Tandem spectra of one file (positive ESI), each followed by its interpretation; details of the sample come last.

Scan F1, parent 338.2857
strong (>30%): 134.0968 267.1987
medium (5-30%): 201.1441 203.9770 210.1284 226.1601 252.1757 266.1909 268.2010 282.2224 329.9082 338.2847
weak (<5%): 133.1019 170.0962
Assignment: Likely CC(C)(C)CC(C)(C)c1ccc(Nc2ccc(C(C)(C)C)cc2)cc1 (C24H35N, [M+H]+). Confidence 0.70. RT = 34.7 min.
Structure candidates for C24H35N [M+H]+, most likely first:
  0.70 CC(C)(C)CC(C)(C)c1ccc(Nc2ccc(C(C)(C)C)cc2)cc1
  0.30 other

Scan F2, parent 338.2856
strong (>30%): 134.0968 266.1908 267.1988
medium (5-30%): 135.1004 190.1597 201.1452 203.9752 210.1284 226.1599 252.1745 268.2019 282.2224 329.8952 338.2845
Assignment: Likely CC(C)(C)CC(C)(C)c1ccc(Nc2ccc(C(C)(C)C)cc2)cc1 (C24H35N, [M+H]+). Confidence 0.71. RT = 34.7 min.
Structure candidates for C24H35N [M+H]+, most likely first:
  0.71 CC(C)(C)CC(C)(C)c1ccc(Nc2ccc(C(C)(C)C)cc2)cc1
  0.29 other

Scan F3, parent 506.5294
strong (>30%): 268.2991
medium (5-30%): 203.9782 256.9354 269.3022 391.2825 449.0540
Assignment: Ranked ion formulas (unconfirmed): C34H68NO+ 0.10. RT = 35.1 min

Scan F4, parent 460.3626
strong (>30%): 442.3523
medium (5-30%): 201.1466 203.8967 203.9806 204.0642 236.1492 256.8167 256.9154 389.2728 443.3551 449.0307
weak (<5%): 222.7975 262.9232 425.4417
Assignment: Ranked ion formulas (unconfirmed): C25H50NO6+ 0.35. Mass differences fit H2O to 442.3523. RT = 35.8 min

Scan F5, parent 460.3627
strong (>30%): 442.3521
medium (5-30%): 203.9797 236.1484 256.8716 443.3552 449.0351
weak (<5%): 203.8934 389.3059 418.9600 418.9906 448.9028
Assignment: Ranked ion formulas (unconfirmed): C25H50NO6+ 0.52. The first would be C25H49NO6 as [M+H]+. If C25H50NO6+: peaks explained: 442.3521 C25H48NO5+, 389.3059 C25H41O3+, 236.1484 C10H22NO5+. Mass differences fit H2O to 442.3521. RT = 35.8 min

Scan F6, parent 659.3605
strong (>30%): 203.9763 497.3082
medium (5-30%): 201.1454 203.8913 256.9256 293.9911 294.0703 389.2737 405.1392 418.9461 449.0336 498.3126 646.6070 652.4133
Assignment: Ion C31H56NaO13+, likely [M+Na]+ of C31H56O13; structure open. Likely class: Fatty Acyls. A better scan would help confirm this. Confidence 0.70. RT = 35.9 min

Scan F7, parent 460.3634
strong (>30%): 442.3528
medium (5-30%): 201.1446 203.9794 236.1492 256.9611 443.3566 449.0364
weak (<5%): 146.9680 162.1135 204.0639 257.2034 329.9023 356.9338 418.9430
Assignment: Ion formula probably C25H50NO6+. A better scan would help confirm this. Confidence 0.80. RT = 36.0 min

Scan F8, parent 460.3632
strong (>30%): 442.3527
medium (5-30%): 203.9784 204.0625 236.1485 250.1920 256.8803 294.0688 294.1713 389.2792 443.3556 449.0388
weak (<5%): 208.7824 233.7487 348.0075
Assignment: Ion formula probably C25H50NO6+. Confidence 0.81. RT = 36.1 min

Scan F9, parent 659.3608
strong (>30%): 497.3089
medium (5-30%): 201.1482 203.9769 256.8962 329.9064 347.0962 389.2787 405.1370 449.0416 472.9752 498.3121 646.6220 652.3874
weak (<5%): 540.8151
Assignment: Ion C31H56NaO13+, likely [M+Na]+ of C31H56O13; structure open. Confidence 0.76. RT = 36.1 min

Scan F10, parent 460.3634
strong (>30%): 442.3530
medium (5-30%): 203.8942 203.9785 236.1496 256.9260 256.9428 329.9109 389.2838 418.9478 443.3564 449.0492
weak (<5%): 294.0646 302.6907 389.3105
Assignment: Ion formula probably C25H50NO6+. Confidence 0.86. RT = 36.2 min

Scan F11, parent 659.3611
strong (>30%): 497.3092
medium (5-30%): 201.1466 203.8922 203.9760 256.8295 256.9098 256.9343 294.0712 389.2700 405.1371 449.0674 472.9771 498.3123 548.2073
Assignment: Assigned ions: 497.3092 C25H46NaO8+, 405.1371 C15H26NaO11+. Ion formula probably C31H56NaO13+. Confidence 0.53. RT = 36.3 min

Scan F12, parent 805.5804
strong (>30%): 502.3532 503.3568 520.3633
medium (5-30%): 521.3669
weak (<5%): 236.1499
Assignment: Ion formula probably C50H78NO7+. RT = 36.6 min

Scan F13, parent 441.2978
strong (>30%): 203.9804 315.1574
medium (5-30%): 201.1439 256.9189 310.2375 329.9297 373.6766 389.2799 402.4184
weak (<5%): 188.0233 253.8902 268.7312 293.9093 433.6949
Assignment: Likely Diisononyl phthalate, CC(C)CCCCCCOC(=O)c1ccccc1C(=O)OCCCCCCC(C)C or a close isomer (C26H42O4, [M+Na]+). Likely class: Benzene and substituted derivatives. A better scan would help confirm this. Confidence 0.74. RT = 37.1 min.
Structure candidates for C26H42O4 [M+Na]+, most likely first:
  0.47 Diisononyl phthalate, CC(C)CCCCCCOC(=O)c1ccccc1C(=O)OCCCCCCC(C)C
  0.09 Bis(3,5,5-trimethylhexyl) phthalate, CC(CCOC(=O)c1ccccc1C(=O)OCCC(C)CC(C)(C)C)CC(C)(C)C
  0.06 Di(2,6-dimethyl-4-heptyl) phthalate, CC(C)CC(CC(C)C)OC(=O)c1ccccc1C(=O)OC(CC(C)C)CC(C)C
  0.05 bis(2,4-dimethylheptyl) benzene-1,2-dicarboxylate, CCCC(C)CC(C)COC(=O)c1ccccc1C(=O)OCC(C)CC(C)CCC
  0.05 Dinonyl phthalate, CCCCCCCCCOC(=O)c1ccccc1C(=O)OCCCCCCCCC
  0.28 other

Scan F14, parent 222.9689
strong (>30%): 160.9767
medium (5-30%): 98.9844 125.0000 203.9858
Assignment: Composition C4H10Cl2O4P+; not identified further. May be an in-source fragment. RT = 38.1 min

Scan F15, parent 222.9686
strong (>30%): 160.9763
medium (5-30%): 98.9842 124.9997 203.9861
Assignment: Ion formula probably C4H10Cl2O4P+. Likely class: Organic phosphoric acids and derivatives. May be an in-source fragment. Confidence 0.71. RT = 38.3 min

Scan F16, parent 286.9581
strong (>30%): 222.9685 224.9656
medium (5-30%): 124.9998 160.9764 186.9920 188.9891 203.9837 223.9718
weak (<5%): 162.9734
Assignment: Ion formula probably C6H13Cl3O4P+. What was isolated is the M+2 isotope of that ion. RT = 38.3 min

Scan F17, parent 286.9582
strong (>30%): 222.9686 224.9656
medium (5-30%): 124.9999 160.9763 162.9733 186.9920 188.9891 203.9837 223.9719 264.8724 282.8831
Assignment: Ion formula probably C6H13Cl3O4P+. What was isolated is the M+2 isotope of that ion. RT = 38.4 min

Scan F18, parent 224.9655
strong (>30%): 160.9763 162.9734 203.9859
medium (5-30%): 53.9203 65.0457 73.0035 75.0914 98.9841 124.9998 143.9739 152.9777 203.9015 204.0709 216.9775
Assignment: Likely inorganic or metal-containing ion. Confidence 0.80. RT = 38.4 min

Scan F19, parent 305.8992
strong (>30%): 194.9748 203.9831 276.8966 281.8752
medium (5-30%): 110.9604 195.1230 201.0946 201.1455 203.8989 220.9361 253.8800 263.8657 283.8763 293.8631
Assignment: Likely inorganic or metal-containing ion. Confidence 0.80. RT = 38.6 min

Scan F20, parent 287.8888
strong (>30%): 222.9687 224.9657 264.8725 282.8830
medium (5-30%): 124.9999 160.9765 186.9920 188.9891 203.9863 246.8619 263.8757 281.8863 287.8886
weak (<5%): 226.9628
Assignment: Likely inorganic or metal-containing ion. Confidence 0.80. RT = 38.6 min

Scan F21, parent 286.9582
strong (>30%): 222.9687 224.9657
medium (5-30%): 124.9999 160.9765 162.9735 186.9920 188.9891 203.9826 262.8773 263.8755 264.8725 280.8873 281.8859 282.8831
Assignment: Ion formula probably C6H13Cl3O4P+. What was isolated is the M+2 isotope of that ion. RT = 38.7 min

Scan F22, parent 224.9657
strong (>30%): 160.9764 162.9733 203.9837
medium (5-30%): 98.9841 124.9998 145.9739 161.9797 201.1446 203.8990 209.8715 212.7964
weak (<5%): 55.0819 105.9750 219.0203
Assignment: Likely inorganic or metal-containing ion. Confidence 0.80. RT = 38.7 min

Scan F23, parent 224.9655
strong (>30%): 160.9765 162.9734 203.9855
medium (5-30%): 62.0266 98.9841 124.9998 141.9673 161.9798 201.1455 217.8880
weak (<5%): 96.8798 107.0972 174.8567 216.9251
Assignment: Likely inorganic or metal-containing ion. Confidence 0.80. RT = 38.8 min

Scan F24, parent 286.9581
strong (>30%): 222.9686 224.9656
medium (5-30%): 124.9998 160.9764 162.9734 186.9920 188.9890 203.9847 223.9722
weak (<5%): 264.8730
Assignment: Ion formula probably C6H13Cl3O4P+. What was isolated is the M+2 isotope of that ion. Confidence 0.88. RT = 38.9 min

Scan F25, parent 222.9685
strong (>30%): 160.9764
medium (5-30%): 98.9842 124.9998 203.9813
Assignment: Ion formula probably C4H10Cl2O4P+. Likely class: Organic phosphoric acids and derivatives. May be an in-source fragment. Confidence 0.71. RT = 38.9 min

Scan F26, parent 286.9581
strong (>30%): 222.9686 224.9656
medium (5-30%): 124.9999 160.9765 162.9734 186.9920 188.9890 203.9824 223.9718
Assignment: Ion formula probably C6H13Cl3O4P+. What was isolated is the M+2 isotope of that ion. RT = 39.0 min

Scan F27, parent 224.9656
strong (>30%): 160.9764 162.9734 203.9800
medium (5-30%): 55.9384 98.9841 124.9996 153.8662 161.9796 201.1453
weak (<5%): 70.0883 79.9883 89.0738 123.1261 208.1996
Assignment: Likely inorganic or metal-containing ion. Confidence 0.80. RT = 39.0 min

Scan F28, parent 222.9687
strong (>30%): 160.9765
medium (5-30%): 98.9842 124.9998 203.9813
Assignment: Ion formula probably C4H10Cl2O4P+. Likely class: Organic phosphoric acids and derivatives. May be an in-source fragment. Confidence 0.71. RT = 39.0 min

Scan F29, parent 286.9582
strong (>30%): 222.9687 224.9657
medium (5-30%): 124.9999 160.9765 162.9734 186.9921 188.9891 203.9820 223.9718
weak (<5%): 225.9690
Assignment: Ion formula probably C6H13Cl3O4P+. What was isolated is the M+2 isotope of that ion. Confidence 0.90. RT = 39.1 min

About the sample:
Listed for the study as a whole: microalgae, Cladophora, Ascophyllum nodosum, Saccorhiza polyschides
Mass spectrometer: LTQ Orbitrap
Sample metadata: strain: CCAP 860-7; material: microalgal culture extract; extract: ethyl acetate
Dataset: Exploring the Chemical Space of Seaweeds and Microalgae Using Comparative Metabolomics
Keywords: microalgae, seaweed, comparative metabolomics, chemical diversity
